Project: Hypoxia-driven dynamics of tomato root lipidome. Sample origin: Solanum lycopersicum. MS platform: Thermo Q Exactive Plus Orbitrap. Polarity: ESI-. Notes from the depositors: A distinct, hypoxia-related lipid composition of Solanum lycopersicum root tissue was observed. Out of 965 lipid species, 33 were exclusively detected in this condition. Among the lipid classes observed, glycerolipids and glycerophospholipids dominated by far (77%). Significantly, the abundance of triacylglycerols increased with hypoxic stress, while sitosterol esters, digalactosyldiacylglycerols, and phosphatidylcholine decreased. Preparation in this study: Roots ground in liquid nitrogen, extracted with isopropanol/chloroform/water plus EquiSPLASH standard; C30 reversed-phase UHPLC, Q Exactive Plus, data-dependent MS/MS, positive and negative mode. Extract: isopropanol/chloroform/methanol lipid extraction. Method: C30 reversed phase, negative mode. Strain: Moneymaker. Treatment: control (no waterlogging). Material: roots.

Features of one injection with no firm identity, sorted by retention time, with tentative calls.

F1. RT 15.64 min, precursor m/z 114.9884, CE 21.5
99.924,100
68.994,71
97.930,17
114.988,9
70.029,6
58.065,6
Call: Likely inorganic or metal-containing ion. A better scan would help confirm this. Estimated probability 0.78. The spectrum may be mixed.

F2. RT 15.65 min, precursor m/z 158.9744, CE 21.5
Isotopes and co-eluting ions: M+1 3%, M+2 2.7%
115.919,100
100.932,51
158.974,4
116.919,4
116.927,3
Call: Likely inorganic or metal-containing ion. Estimated probability 0.80.

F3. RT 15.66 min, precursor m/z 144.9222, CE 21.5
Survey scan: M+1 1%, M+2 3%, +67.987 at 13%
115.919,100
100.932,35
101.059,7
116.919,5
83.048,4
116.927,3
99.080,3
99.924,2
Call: Likely inorganic or metal-containing ion. Estimated probability 0.80.

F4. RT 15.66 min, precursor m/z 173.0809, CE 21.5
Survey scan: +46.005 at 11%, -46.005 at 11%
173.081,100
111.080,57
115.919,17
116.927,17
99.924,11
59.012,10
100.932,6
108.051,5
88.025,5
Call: Likely inorganic or metal-containing ion. A better scan would help confirm this. Estimated probability 0.78.

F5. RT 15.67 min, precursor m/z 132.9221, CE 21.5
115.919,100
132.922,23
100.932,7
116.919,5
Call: Likely inorganic or metal-containing ion. A better scan would help confirm this. Estimated probability 0.78.

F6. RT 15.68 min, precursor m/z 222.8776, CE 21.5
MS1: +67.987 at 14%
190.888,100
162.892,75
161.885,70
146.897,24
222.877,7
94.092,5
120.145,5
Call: Likely inorganic or metal-containing ion. Estimated probability 0.80.

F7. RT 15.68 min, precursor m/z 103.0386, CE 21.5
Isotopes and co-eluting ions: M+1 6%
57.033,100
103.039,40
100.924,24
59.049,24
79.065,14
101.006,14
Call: Mass differences fit CO2 to 59.049, CH2O2 to 57.033. No formula scored well. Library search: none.

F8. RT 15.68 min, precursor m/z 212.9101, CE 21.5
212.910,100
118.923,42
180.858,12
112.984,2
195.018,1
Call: Likely inorganic or metal-containing ion. Estimated probability 0.80.

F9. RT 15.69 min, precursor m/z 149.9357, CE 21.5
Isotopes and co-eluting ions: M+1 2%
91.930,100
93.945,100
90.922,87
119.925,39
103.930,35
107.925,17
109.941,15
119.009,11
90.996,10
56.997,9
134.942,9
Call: Likely inorganic or metal-containing ion. Estimated probability 0.80.

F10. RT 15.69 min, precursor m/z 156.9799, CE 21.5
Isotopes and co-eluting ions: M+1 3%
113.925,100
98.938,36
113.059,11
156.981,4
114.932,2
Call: Likely inorganic or metal-containing ion. Estimated probability 0.80.

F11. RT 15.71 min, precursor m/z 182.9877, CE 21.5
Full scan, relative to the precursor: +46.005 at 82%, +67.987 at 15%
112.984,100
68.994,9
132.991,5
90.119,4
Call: Likely inorganic or metal-containing ion. A better scan would help confirm this. Estimated probability 0.78.

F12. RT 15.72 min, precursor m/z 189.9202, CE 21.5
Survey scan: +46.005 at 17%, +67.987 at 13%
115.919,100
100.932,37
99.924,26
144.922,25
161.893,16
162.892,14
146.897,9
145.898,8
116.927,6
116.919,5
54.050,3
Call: Likely inorganic or metal-containing ion. Estimated probability 0.80.

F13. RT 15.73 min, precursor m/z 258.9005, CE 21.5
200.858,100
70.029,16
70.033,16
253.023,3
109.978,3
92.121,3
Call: Likely inorganic or metal-containing ion. A better scan would help confirm this. Estimated probability 0.78.

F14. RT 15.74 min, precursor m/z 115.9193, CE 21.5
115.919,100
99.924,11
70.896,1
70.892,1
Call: Likely inorganic or metal-containing ion. A better scan would help confirm this. Estimated probability 0.78.

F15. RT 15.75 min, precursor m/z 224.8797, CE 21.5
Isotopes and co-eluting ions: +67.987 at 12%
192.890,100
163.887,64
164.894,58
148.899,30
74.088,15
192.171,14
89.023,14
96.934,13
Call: Likely inorganic or metal-containing ion. Estimated probability 0.80.

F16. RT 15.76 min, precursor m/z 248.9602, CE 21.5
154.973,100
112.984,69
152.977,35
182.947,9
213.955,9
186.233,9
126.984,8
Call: Likely inorganic or metal-containing ion. Estimated probability 0.80.

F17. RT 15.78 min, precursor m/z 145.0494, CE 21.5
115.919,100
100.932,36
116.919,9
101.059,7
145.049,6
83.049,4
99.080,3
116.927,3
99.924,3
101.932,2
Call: Likely inorganic or metal-containing ion. Estimated probability 0.80. The spectrum may be mixed.

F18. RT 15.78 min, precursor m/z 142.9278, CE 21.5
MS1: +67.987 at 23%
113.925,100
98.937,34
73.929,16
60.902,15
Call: Likely inorganic or metal-containing ion. Estimated probability 0.65.

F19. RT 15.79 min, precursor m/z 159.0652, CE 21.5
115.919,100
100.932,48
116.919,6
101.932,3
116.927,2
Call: Likely inorganic or metal-containing ion. Estimated probability 0.80. The spectrum may be mixed.

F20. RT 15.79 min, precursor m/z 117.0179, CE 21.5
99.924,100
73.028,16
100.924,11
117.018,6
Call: Likely inorganic or metal-containing ion. Estimated probability 0.80. The spectrum may be mixed.

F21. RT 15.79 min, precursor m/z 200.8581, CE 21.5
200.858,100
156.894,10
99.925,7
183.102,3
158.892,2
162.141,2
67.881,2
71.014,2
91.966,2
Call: Likely inorganic or metal-containing ion. Estimated probability 0.80.

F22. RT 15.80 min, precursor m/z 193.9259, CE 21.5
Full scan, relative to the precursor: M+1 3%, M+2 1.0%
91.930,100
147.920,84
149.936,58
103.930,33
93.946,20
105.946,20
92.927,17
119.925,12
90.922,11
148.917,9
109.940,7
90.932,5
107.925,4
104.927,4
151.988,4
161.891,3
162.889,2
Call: Likely inorganic or metal-containing ion. Estimated probability 0.80.
